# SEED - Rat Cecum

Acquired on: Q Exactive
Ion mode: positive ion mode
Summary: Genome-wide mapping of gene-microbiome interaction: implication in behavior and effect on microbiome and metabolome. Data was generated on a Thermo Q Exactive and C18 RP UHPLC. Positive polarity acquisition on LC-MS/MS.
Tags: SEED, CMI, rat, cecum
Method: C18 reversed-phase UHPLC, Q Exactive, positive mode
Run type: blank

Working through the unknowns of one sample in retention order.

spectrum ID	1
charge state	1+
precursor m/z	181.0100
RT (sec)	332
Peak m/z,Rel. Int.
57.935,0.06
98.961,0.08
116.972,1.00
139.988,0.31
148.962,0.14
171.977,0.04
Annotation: Reads as inorganic or metal-containing ion.

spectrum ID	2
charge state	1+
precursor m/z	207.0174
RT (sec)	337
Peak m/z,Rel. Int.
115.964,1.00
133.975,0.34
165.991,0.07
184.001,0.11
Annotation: Reads as inorganic or metal-containing ion. This scan alone may not settle the call.

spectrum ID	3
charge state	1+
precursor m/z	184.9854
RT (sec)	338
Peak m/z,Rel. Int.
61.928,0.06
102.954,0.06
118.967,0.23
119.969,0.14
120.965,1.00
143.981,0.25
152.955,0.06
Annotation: Reads as inorganic or metal-containing ion.

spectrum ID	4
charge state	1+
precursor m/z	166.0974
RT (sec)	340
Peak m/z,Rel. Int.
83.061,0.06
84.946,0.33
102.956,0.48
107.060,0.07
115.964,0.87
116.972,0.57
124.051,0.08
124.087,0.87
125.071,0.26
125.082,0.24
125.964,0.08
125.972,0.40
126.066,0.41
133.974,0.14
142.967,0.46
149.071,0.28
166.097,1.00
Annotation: Likely formula C8H11N3O ([M+H]+, ion C8H12N3O+). Some main peaks are unassigned, so the spectrum may be mixed.

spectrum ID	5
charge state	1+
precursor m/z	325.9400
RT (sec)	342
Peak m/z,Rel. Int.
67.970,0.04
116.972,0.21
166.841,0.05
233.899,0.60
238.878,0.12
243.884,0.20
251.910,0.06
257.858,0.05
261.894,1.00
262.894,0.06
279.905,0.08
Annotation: Reads as inorganic or metal-containing ion.

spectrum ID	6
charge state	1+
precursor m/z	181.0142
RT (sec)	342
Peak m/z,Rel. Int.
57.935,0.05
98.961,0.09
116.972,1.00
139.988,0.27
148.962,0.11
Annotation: Reads as inorganic or metal-containing ion.

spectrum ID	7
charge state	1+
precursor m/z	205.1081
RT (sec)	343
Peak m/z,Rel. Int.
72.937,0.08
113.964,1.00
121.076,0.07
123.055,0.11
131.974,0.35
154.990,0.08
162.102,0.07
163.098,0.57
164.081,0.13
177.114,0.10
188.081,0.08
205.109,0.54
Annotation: Composition C10H13N4O+; not identified further. This ion alone may not settle the call.

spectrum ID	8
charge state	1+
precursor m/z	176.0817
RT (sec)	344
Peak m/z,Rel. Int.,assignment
89.059,0.04,
107.060,0.02,C6H7N2+ (C3H3NO lost)
121.076,0.01,C7H9N2+ (C2HNO lost)
122.084,0.04,C7H10N2+•
133.076,0.07,C8H9N2+ (HNCO lost)
134.061,0.02,C8H8NO+ (CH2N2 lost)
134.071,0.15,C7H8N3+ (C2H2O lost)
135.055,0.05,C7H7N2O+ (C2H3N lost)
135.065,0.02,
135.091,0.08,
136.100,0.16,
148.087,0.06,C8H10N3+ (CO lost)
149.071,0.01,C8H9N2O+ (HCN lost)
149.082,0.02,
149.107,0.02,
158.071,0.04,C9H8N3+ (H2O lost)
159.065,0.01,
176.081,1.00,precursor
Annotation: Composition C9H10N3O+; not identified further.

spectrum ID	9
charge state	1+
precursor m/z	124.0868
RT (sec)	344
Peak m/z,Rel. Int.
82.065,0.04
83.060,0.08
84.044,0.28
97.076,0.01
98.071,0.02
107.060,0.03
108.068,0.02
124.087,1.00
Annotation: Likely formula C6H9N3 ([M+H]+, ion C6H10N3+).

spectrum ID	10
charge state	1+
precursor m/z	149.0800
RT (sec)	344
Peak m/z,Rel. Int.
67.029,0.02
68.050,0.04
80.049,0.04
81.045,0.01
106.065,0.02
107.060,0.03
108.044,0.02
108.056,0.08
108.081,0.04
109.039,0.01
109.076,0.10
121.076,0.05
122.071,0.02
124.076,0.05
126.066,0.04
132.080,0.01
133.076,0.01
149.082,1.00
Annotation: Not annotated.

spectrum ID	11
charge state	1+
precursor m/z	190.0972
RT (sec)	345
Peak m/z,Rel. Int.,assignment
83.060,0.06,C4H7N2+
107.060,0.35,C6H7N2+ (C4H5NO lost)
108.044,0.04,C6H6NO+ (C4H6N2 lost)
108.055,0.07,C5H6N3+ (C5H6O lost)
108.063,0.04,
121.076,0.02,C7H9N2+ (C3H3NO lost)
125.070,0.03,C6H9N2O+ (C4H3N lost)
147.092,0.04,C9H11N2+ (HNCO lost)
148.087,0.28,C8H10N3+ (C2H2O lost)
149.070,0.07,C8H9N2O+ (C2H3N lost)
149.081,0.16,
149.106,0.04,
150.066,0.04,C7H8N3O+ (C3H4 lost)
162.103,0.05,C9H12N3+ (CO lost)
172.087,0.06,C10H10N3+ (H2O lost)
173.082,0.07,
190.096,1.00,precursor
Annotation: Likely formula C10H11N3O ([M+H]+, ion C10H12N3O+).
Candidates for C10H11N3O [M+H]+, with the chance of each: Cc1cc(C)n2c(=O)cc(C)nc2n1 (in silico), p=10% | other, p=90%

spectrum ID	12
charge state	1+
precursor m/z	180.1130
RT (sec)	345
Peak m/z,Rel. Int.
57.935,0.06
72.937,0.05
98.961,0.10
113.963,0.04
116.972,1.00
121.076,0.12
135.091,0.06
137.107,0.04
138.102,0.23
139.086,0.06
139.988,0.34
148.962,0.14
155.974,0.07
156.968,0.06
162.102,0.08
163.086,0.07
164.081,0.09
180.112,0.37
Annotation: Best ion formula, uncertain: C9H14N3O+. This scan alone may not settle the call. Some main peaks are unassigned, so the spectrum may be mixed.

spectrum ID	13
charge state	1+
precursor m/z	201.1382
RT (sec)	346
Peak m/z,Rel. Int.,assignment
119.060,0.04,C7H7N2+ (C6H10 lost)
122.084,0.01,C7H10N2+•
159.091,0.01,C10H11N2+ (C3H6 lost)
160.075,0.01,
160.087,0.04,
161.082,0.01,
161.094,0.01,
161.107,0.01,C10H13N2+ (C3H4 lost)
172.099,0.02,C11H12N2+•
173.107,0.02,C11H13N2+ (C2H4 lost)
174.102,0.01,
184.087,0.01,
186.115,0.02,C12H14N2+•
201.138,1.00,precursor
Annotation: Best ion formula, uncertain: C13H17N2+. This scan alone may not settle the call.
Candidates for C13H16N2 [M+H]+, with the chance of each: 3,3-dimethyl-2,4-dihydro-1H-pyrido[1,2-a]benzimidazole, CC1(C)CCn2c(nc3ccccc32)C1, p=10% | 2-cyclohexyl-1H-benzimidazole, c1ccc2[nH]c(C3CCCCC3)nc2c1, p=3% | 1,3,3-trimethyl-1,2-dihydropyrrolo[1,2-a]benzimidazole, CC1CC(C)(C)c2nc3ccccc3n21, p=3% | other, p=84%

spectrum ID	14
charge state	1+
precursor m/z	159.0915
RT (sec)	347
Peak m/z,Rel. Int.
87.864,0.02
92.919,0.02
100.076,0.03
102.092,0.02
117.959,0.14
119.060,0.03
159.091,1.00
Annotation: Best ion formula, uncertain: C10H11N2+. This ion alone may not settle the call.

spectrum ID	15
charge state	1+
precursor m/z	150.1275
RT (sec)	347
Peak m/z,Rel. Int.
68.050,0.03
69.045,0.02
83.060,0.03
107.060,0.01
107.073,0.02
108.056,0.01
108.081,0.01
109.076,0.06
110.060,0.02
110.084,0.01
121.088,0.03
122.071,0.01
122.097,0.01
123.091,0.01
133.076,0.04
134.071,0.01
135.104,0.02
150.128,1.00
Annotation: Composition C10H16N+; not identified further.
